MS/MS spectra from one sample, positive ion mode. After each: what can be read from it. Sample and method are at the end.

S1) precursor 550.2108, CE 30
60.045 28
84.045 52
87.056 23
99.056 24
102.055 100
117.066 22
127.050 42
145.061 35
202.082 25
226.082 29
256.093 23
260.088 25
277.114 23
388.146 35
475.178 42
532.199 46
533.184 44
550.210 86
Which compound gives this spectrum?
Mass differences fit NH3 to 533.184, H2O to 532.199, C2H5NO2 to 475.178. Low-mass fragments fit 145.061 C5H9N2O3+, 127.050 C5H7N2O2+, 117.066 C4H9N2O2+, 102.055 C4H8NO2+, 99.056 C4H7N2O+, 87.056 C3H7N2O+.

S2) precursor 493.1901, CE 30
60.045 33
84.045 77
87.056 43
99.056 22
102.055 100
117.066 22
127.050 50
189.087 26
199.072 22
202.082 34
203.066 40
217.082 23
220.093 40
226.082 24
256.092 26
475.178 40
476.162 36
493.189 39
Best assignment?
Low-mass fragments fit 127.050 C5H7N2O2+, 117.066 C4H9N2O2+, 102.055 C4H8NO2+, 99.056 C4H7N2O+, 87.056 C3H7N2O+, 84.045 C4H6NO+.

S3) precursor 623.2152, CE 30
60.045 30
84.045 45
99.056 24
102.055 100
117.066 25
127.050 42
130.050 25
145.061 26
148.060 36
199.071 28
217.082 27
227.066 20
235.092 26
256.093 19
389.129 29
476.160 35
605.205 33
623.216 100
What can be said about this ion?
Mass differences fit H2O to 605.205. Low-mass fragments fit 148.060 C5H10NO4+, 145.061 C5H9N2O3+, 130.050 C5H8NO3+, 127.050 C5H7N2O2+, 117.066 C4H9N2O2+, 102.055 C4H8NO2+, 99.056 C4H7N2O+.

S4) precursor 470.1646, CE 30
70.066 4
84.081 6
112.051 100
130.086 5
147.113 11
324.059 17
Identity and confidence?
Low-mass fragments fit 147.113 C6H15N2O2+, 112.051 C4H6N3O+. Tentative formulas, best first: C26H24N5O2S+ 0.12.

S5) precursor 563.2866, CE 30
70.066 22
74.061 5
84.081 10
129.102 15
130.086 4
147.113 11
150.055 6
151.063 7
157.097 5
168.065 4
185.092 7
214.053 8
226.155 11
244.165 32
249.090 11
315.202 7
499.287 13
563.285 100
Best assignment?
Low-mass fragments fit 168.065 C8H10NO3+, 157.097 C7H13N2O2+, 150.055 C8H8NO2+, 147.113 C6H15N2O2+, 130.086 C6H12NO2+, 129.102 C6H13N2O+.

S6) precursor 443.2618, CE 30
70.066 100 C4H8N+
84.081 16 C5H10N+
110.072 4
129.102 51 C6H13N2O+
141.102 31 C7H13N2O+
147.076 4
169.097 36 C8H13N2O2+
200.139 4 C9H18N3O2+
226.155 4
244.129 89 C10H18N3O4+
443.261 88 precursor
Annotation?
C19H35N6O6+; most likely C19H34N6O6 as [M+H]+. No structure assigned. Confidence 0.77.

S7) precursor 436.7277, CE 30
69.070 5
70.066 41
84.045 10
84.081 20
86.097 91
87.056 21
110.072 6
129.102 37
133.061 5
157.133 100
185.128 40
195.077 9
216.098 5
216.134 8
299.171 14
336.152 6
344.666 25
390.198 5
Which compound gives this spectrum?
Low-mass fragments fit 157.133 C8H17N2O+, 129.102 C6H13N2O+, 110.072 C5H8N3+, 86.097 C5H12N+, 84.081 C5H10N+, 84.045 C4H6NO+.

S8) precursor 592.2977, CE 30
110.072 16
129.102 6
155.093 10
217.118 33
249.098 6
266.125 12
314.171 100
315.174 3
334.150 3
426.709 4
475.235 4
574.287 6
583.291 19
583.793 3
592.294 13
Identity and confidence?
Low-mass fragments fit 155.093 C6H11N4O+, 129.102 C6H13N2O+, 110.072 C5H8N3+. Tentative formulas, best first: C28H42N5O9+ 0.23.
